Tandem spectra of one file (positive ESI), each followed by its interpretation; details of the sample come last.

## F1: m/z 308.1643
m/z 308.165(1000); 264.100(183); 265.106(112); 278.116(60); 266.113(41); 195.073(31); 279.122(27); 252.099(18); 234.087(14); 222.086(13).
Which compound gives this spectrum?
Ion formula probably C20H22NO2+. Retention 261 s.

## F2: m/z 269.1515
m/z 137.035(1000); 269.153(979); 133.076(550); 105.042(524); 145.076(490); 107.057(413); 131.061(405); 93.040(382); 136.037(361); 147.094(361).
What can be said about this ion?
No confident match or formula. Retention 262 s.

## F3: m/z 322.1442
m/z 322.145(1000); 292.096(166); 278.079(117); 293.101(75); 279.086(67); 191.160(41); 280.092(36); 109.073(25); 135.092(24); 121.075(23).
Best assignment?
Ion formula probably C20H20NO3+. Retention 273 s.

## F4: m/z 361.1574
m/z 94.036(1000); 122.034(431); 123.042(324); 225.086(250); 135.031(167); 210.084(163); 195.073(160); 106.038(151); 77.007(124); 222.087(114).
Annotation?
No confident match or formula. Retention 277 s.

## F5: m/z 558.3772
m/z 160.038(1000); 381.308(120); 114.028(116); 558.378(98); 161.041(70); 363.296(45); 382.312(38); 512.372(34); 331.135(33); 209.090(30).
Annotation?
Not annotated. Retention 281 s.

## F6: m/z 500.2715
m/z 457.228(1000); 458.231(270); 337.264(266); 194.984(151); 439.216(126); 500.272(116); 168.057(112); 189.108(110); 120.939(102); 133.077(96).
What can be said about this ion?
No confident match or formula. Retention 290 s.

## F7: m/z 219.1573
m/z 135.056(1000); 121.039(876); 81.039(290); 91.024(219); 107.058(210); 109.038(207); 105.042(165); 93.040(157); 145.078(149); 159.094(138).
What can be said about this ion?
No annotation. Retention 296 s.

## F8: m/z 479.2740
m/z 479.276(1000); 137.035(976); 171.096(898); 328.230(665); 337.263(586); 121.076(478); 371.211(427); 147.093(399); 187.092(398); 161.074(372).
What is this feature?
By mass alone: 121.076 C7H9N2+. Retention 297 s.

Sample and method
Species: Agaricus albolutescens
Mass spectrometer: impact HD
Material: mushroom fruiting body tissue
Extract: methanol
Setting: wild collected, mushroom festival, rural
Data set: Mount Pisgah Mushrooms 2019 Samples
Repository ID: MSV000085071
